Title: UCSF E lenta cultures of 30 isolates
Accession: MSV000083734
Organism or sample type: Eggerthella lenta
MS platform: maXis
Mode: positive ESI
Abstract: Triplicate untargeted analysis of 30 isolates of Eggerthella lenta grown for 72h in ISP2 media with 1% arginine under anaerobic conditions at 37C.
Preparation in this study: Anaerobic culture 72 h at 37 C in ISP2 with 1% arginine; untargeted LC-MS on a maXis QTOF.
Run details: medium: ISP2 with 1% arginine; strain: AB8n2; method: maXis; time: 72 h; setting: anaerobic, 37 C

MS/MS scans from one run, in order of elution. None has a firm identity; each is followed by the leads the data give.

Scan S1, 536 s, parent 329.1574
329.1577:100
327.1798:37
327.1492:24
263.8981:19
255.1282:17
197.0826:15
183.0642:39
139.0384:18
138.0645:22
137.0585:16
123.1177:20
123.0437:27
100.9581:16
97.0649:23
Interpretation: Ion formula probably C14H26NaO7+. Another ion of the same compound would help confirm this.

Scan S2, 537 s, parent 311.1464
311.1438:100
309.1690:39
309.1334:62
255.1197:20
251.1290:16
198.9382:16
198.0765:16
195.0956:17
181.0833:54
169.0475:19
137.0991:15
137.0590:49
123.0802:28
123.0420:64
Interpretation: Formula: undetermined. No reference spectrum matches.

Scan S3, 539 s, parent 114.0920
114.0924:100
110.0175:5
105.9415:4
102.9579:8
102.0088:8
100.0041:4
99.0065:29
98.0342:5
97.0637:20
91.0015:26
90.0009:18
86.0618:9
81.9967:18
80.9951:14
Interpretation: Ion formula probably C6H12NO+.

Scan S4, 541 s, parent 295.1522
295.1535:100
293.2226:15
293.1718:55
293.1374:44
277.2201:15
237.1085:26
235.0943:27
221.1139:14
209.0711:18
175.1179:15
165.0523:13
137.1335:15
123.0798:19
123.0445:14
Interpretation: By mass alone: 137.1335 C10H17+. Formula: undetermined. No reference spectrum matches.

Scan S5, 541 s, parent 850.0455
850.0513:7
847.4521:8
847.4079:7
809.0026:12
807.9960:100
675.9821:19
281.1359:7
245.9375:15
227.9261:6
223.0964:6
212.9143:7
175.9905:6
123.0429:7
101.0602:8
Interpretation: Precursor loses C3H6 to 807.9960. By mass alone: 101.0602 C5H9O2+. Formula: undetermined. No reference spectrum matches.

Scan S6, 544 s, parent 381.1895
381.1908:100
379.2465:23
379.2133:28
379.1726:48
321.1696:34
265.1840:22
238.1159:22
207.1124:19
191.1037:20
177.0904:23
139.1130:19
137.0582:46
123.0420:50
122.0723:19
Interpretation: Ion formula probably C20H29O7+. This spectrum alone may not be enough to confirm it. Much of the strong signal is not assigned to this ion.

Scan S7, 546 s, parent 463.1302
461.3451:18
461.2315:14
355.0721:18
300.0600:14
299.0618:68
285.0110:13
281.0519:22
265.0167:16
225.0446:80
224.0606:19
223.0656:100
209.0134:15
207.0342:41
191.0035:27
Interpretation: Formula: undetermined. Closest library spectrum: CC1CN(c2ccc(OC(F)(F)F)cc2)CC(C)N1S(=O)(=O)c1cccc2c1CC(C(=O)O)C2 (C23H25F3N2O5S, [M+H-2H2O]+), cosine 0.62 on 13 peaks; too weak to name it.

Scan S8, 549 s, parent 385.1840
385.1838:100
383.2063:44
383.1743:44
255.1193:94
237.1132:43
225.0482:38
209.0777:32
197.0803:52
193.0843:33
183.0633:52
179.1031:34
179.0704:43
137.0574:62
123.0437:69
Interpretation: Ion formula probably C19H29O8+. A better scan would help confirm this. Much of the strong signal is not assigned to this ion.

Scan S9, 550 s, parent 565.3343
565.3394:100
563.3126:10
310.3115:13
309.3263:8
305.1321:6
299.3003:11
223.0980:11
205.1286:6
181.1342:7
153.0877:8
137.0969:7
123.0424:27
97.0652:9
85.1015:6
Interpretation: By mass alone: 137.0969 C9H13O+, 97.0652 C6H9O+, 85.1015 C6H13+. Formula: undetermined. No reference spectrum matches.

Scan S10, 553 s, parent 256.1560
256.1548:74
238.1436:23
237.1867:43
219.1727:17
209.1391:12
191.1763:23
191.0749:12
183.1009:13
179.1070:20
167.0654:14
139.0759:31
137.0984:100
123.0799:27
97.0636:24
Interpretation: Ion formula probably C13H22NO4+. A better scan would help confirm this.

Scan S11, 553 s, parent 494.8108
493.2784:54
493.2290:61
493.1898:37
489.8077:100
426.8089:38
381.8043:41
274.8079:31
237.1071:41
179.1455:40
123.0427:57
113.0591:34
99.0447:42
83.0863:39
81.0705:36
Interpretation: By mass alone: 99.0447 C5H7O2+, 83.0863 C6H11+, 81.0705 C6H9+. Formula: undetermined. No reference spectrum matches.

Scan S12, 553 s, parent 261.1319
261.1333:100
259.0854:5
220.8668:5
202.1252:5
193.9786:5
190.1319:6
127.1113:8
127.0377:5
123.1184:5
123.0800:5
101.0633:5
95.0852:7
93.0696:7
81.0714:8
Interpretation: By mass alone: 95.0852 C7H11+, 93.0696 C7H9+. Formula: undetermined. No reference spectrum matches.

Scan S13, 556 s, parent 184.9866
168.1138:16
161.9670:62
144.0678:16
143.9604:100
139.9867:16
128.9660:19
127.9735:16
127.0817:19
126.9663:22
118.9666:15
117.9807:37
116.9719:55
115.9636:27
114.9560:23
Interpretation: Reads as inorganic or metal-containing ion. Confidence 0.65.

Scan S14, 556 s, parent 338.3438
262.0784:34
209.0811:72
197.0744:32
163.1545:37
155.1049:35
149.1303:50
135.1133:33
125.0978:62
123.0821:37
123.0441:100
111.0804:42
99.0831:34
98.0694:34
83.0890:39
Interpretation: Ion formula probably C22H44NO+. A better scan would help confirm this. Much of the strong signal is not assigned to this ion.

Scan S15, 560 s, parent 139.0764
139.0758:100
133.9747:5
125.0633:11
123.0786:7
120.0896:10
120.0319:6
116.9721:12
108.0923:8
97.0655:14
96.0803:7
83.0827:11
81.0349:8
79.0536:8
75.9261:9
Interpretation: The ion is C8H11O2+. A better scan would help confirm this.

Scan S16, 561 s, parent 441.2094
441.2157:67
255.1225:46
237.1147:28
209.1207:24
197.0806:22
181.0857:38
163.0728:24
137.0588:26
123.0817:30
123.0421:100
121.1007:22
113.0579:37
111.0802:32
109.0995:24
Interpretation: By mass alone: 121.1007 C9H13+. Formula: undetermined. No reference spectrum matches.

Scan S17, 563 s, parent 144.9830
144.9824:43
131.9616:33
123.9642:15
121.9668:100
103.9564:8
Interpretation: Reads as inorganic or metal-containing ion. Confidence 0.80.

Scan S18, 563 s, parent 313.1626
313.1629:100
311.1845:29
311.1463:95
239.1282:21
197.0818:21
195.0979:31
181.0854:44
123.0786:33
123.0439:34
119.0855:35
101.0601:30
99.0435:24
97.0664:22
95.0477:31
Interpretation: By mass alone: 119.0855 C9H11+. Formula: undetermined. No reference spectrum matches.

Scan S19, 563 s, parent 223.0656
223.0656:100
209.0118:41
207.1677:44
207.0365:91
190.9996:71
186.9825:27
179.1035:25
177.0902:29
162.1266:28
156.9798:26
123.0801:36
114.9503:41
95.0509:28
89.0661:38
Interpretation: Ion formula probably C14H8FN2+. May be an in-source fragment. Much of the strong signal is not assigned to this ion.

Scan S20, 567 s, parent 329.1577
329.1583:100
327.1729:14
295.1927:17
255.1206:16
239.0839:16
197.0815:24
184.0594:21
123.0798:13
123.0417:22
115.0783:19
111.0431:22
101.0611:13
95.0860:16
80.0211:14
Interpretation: Ion formula probably C14H26NaO7+. Another ion of the same compound would help confirm this.

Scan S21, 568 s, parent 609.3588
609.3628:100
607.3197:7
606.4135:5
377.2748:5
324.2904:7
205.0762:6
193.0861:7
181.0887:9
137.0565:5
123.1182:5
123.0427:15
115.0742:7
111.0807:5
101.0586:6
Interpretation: Ion formula probably C31H54NaO10+. A better scan would help confirm this.

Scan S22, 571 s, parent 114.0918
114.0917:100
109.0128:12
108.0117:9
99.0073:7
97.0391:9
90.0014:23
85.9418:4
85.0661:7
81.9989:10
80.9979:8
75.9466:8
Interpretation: Ion formula probably C6H12NO+.

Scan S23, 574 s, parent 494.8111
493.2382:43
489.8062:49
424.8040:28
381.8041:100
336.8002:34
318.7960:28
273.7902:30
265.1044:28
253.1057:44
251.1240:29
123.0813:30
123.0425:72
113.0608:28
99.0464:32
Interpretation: By mass alone: 123.0813 C8H11O+, 113.0608 C6H9O2+. Formula: undetermined. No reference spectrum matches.

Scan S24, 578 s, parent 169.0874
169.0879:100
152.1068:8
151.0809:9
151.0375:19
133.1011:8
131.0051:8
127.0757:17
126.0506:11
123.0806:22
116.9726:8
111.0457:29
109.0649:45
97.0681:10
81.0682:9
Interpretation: Precursor loses C2H2O to 127.0757, CH2O2 to 123.0806. Formula: undetermined. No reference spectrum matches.

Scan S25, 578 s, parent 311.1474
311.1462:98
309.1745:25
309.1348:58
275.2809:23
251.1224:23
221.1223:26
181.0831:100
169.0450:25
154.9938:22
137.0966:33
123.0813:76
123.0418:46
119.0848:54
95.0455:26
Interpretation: Ion formula probably C14H24NaO6+.

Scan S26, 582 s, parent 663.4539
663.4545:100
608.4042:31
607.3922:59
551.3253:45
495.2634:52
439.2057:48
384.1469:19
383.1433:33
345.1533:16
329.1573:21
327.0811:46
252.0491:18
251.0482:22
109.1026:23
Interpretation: Tentatively Tris(2,4-di-tert-butylphenyl)phosphate, CC(C)(C)c1ccc(OP(=O)(Oc2ccc(C(C)(C)C)cc2C(C)(C)C)Oc2ccc(C(C)(C)C)cc2C(C)(C)C)c(C(C)(C)C)c1 or a related isomer (C42H63O4P, [M+H]+).

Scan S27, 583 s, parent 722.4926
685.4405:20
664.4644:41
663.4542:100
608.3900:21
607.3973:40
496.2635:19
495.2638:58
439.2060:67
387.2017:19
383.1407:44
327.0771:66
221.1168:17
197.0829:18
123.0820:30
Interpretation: Formula: undetermined. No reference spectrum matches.

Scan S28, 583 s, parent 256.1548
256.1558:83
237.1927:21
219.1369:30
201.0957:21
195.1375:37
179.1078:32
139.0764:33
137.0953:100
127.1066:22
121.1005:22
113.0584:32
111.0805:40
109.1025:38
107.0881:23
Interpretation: Ion formula probably C13H22NO4+. A better scan would help confirm this.

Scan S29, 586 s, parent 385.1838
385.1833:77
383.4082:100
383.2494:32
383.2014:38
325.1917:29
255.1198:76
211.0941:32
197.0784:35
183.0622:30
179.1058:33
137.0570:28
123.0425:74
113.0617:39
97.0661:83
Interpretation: Formula: undetermined. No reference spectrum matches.
